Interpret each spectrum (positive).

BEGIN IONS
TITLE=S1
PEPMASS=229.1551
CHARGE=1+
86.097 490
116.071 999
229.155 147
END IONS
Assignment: Ion C11H21N2O3+, likely [M+H]+ of C11H20N2O3; structure open. Likely class: Carboxylic acids and derivatives. Estimated probability 0.99. Observed at 2.4 min.
Structure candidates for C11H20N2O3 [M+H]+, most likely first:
  0.29 H-Ile-Pro-OH, CCC(C)C(N)C(=O)N1CCCC1C(=O)O
  0.17 Leucylproline, CC(C)CC(N)C(=O)N1CCCC1C(=O)O
  0.54 other

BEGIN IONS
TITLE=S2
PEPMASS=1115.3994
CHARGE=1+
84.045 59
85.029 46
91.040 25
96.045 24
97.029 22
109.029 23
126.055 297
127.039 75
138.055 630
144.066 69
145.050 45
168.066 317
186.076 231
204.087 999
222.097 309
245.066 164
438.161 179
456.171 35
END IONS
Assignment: Fragments with one fitting formula: 144.066 C6H10NO3+, 138.055 C7H8NO2+, 127.039 C6H7O3+, 126.055 C6H8NO2+, 84.045 C4H6NO+. No confident formula. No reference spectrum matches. Observed at 2.4 min.

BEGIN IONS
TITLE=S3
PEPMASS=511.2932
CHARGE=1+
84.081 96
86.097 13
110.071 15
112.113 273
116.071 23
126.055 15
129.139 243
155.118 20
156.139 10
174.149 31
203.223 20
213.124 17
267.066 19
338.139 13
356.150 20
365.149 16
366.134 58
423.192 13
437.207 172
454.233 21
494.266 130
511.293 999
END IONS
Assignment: Precursor loses NH3 to 494.266. Fragments with one fitting formula: 155.118 C8H15N2O+, 129.139 C7H17N2+, 116.071 C5H10NO2+, 112.113 C7H14N+, 110.071 C5H8N3+, 84.081 C5H10N+. Possible markers: 84.081 (lysine or pipecolate immonium). Ranked ion formulas (unconfirmed): C28H39N4O5+, score 0.30. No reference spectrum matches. Observed at 2.9 min.

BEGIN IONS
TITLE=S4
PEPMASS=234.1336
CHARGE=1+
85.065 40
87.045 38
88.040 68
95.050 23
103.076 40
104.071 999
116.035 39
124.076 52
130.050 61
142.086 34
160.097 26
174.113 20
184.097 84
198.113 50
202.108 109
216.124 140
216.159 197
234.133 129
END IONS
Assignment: Precursor loses H2O to 216.124, CH4O to 202.108. Tentatively Methyl pantothenate, COC(=O)CCNC(=O)C(O)C(C)(C)CO (C10H19NO5, [M+H]+). Likely class: Carboxylic acids and derivatives. Estimated probability 0.63. Observed at 2.7 min.
Structure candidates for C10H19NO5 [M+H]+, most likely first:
  0.63 Methyl pantothenate, COC(=O)CCNC(=O)C(O)C(C)(C)CO
  0.37 other

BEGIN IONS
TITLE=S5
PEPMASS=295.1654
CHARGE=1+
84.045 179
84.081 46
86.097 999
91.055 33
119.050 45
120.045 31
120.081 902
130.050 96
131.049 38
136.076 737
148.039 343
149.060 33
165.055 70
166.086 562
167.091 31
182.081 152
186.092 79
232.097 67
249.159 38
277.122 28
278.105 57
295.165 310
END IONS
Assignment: Ion C15H23N2O4+, likely [M+H]+ of C15H22N2O4; structure open. Estimated probability 0.96. Observed at 2.6 min.
Structure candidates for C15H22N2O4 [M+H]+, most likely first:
  0.19 H-Leu-Tyr-OH, CC(C)CC(N)C(=O)NC(Cc1ccc(O)cc1)C(=O)O
  0.06 Ile-Tyr, CCC(C)C(N)C(=O)NC(Cc1ccc(O)cc1)C(=O)O
  0.75 other

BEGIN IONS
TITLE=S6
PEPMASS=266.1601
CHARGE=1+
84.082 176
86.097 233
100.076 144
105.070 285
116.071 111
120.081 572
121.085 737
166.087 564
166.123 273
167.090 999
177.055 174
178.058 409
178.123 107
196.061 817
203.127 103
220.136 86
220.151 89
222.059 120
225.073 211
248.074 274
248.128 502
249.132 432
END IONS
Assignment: Precursor loses C6H12O6 to 86.097. Ion formula probably C11H24NO6+. The call may need more than this one scan. Observed at 2.9 min.

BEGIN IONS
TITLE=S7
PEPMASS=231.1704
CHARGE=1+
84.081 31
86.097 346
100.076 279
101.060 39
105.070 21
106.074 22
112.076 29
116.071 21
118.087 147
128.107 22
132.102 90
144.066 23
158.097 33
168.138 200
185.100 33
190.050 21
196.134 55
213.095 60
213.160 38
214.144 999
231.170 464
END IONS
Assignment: Precursor loses NH3 to 214.144. Tentatively 2-(5-aminopentanoylamino)-4-methylpentanoic acid, CC(C)CC(NC(=O)CCCCN)C(=O)O or a related isomer (C11H22N2O3, [M+H]+). Estimated probability 0.62. Observed at 2.6 min.
Structure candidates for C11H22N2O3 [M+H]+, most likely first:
  0.62 2-(5-aminopentanoylamino)-4-methylpentanoic acid, CC(C)CC(NC(=O)CCCCN)C(=O)O
  0.38 other

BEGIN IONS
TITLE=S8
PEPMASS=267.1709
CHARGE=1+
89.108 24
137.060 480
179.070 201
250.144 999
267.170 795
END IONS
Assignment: Precursor loses NH3 to 250.144. Likely COc1cc(CCC(=O)NCCCCN)ccc1O (C14H22N2O3, [M+H]+). Likely class: Phenols. Estimated probability 0.72. Observed at 2.3 min.
Structure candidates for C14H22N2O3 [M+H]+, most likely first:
  0.72 COc1cc(CCC(=O)NCCCCN)ccc1O
  0.28 other

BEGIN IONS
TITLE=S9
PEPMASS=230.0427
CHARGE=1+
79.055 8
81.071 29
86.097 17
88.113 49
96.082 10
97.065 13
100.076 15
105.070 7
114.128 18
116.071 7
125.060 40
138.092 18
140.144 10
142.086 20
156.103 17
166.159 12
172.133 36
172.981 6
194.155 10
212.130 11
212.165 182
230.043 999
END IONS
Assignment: Composition C10H9NNaO4+; not identified further. Another ion of the same compound would help confirm this. Observed at 2.9 min.

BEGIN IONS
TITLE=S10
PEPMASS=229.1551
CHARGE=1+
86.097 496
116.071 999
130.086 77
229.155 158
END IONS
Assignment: Tentatively H-Ile-Pro-OH, CCC(C)C(N)C(=O)N1CCCC1C(=O)O or a related isomer (C11H20N2O3, [M+H]+). Estimated probability 0.51. Observed at 2.5 min.
Structure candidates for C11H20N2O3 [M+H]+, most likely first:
  0.18 H-Ile-Pro-OH, CCC(C)C(N)C(=O)N1CCCC1C(=O)O
  0.14 Leucylproline, CC(C)CC(N)C(=O)N1CCCC1C(=O)O
  0.68 other

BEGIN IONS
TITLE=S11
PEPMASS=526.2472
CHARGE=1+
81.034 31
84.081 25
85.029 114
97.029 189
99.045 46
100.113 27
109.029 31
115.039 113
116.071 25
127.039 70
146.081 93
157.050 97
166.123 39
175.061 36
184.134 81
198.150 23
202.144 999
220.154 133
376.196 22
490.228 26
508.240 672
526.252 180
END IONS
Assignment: Fragments with one fitting formula: 146.081 C6H12NO3+, 127.039 C6H7O3+, 115.039 C5H7O3+, 97.029 C5H5O2+, 85.029 C4H5O2+. Ranked ion formulas (unconfirmed): C22H40NO13+, score 0.49; C26H40NO8S+, score 0.47. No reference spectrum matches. Observed at 2.6 min.

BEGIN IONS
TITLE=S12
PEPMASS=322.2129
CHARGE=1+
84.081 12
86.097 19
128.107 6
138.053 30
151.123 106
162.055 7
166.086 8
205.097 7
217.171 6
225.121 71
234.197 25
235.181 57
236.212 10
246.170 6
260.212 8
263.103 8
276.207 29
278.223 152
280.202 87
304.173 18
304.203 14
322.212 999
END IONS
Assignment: Precursor loses C2H2O to 280.202, CO2 to 278.223, CH2O2 to 276.207. Ion formula probably C17H28N3O3+. A better scan would help confirm this. Estimated probability 0.76. Observed at 2.8 min.
Structure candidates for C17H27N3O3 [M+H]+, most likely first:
  0.12 CC(=O)NC(CCCCNCCCCc1cccnc1)C(=O)O (in silico)
  0.88 other

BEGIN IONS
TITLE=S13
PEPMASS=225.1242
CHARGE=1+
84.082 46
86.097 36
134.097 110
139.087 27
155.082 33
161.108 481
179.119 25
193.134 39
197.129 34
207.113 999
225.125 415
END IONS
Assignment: Precursor loses H2O to 207.113, CH2O2 + H2O to 161.108. Ion C11H17N2O3+, likely [M+H]+ of C11H16N2O3; structure open. A better scan would help confirm this. Estimated probability 0.80. Observed at 2.4 min.

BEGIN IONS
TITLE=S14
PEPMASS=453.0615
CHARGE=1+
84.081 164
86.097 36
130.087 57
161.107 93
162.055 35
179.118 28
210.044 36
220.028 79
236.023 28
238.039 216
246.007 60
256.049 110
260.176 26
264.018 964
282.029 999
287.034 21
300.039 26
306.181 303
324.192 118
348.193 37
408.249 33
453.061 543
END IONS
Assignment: Fragments with one fitting formula: 161.107 C10H13N2+, 130.087 C6H12NO2+, 84.081 C5H10N+. Possible markers: 84.081 (lysine or pipecolate immonium). No confident formula. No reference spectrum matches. Observed at 2.9 min.

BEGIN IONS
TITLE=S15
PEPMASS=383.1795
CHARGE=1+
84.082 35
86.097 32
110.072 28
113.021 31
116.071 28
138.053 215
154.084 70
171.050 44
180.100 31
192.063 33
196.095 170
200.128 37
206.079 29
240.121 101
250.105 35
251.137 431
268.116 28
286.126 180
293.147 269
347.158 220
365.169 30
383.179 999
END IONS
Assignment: Precursor loses 2 H2O to 347.158, C5H8O4 to 251.137. Ion C16H28N2NaO7+, likely [M+Na]+ of C16H28N2O7; structure open. Estimated probability 0.88. Observed at 2.6 min.

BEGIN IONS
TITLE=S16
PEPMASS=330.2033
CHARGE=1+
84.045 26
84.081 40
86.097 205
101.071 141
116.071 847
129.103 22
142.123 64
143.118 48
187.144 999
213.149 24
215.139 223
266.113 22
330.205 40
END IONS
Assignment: Ion C15H28N3O5+, likely [M+H]+ of C15H27N3O5; structure open. Likely class: Carboxylic acids and derivatives. Estimated probability 0.98. Observed at 2.5 min.
Structure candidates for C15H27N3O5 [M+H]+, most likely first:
  0.17 Thr-Ile-Pro, CCC(C)C(NC(=O)C(N)C(C)O)C(=O)N1CCCC1C(=O)O
  0.09 Thr-Leu-Pro, CC(C)CC(NC(=O)C(N)C(C)O)C(=O)N1CCCC1C(=O)O
  0.74 other

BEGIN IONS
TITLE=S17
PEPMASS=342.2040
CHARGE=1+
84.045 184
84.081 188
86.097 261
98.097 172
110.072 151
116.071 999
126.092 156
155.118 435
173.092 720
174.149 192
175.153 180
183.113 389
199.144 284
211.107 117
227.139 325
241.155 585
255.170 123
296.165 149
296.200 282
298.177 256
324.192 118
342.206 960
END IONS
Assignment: Precursor loses CH2O2 to 296.200. Fragments with one fitting formula: 173.092 C7H13N2O3+, 126.092 C7H12NO+, 116.071 C5H10NO2+, 98.097 C6H12N+, 86.097 C5H12N+, 84.081 C5H10N+, 84.045 C4H6NO+. Possible markers: 86.097 (leucine or isoleucine immonium), 84.081 (lysine or pipecolate immonium), 84.045 (glutamate or glutamine fragment). Ranked ion formulas (unconfirmed): C16H28N3O5+, score 0.23. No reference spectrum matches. Observed at 2.9 min.

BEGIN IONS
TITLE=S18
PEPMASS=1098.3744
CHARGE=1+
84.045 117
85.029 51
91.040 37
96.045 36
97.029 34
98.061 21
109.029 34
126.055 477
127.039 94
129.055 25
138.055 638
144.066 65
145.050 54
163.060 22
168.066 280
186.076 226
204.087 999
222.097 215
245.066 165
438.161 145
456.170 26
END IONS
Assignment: Fragments with one fitting formula: 144.066 C6H10NO3+, 127.039 C6H7O3+, 126.055 C6H8NO2+, 85.029 C4H5O2+, 84.045 C4H6NO+. No confident formula. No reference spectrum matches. Observed at 2.4 min.

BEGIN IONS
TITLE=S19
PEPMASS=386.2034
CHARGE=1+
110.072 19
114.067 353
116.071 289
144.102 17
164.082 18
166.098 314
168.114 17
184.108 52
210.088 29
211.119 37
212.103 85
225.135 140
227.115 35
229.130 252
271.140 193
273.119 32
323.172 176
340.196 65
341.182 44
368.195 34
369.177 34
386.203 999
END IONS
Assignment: Precursor loses CH3NO to 341.182. Ion C16H28N5O6+, likely [M+H]+ of C16H27N5O6; structure open. Estimated probability 0.84. Observed at 2.9 min.

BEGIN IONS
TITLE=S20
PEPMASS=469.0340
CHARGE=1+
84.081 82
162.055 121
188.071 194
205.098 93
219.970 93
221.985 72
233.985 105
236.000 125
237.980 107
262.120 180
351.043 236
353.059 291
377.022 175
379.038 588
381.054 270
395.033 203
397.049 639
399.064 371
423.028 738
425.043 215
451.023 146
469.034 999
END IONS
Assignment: Precursor loses H2O to 451.023, CO2 to 425.043, CH2O2 to 423.028, C2H2O3 to 395.033. Fragments with one fitting formula: 84.081 C5H10N+. No confident formula. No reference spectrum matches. Observed at 2.8 min.

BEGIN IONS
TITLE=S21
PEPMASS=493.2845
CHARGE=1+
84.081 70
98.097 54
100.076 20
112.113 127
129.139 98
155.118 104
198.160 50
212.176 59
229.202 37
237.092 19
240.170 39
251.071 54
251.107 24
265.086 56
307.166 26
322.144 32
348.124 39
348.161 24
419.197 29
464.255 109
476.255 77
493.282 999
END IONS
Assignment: Fragments with one fitting formula: 129.139 C7H17N2+, 112.113 C7H14N+, 100.076 C5H10NO+, 98.097 C6H12N+, 84.081 C5H10N+. Possible markers: 84.081 (lysine or pipecolate immonium). Ranked ion formulas (unconfirmed): C21H37N10O2S+, score 0.15. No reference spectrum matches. Observed at 2.6 min.

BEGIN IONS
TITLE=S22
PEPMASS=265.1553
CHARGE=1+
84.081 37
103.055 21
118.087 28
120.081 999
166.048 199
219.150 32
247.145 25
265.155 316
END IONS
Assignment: Tentatively Phenylalanylvaline, CC(C)C(NC(=O)C(N)Cc1ccccc1)C(=O)O or a related isomer (C14H20N2O3, [M+H]+). Estimated probability 0.63. Observed at 2.6 min.
Structure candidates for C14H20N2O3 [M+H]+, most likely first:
  0.63 Phenylalanylvaline, CC(C)C(NC(=O)C(N)Cc1ccccc1)C(=O)O
  0.37 other

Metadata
Sample origin: Mus musculus
MS platform: Q Exactive
Study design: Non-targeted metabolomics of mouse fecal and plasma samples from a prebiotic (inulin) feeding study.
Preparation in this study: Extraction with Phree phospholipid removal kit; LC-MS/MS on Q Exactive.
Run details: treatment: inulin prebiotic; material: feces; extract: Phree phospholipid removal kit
Title: Plasma and Fecal Samples
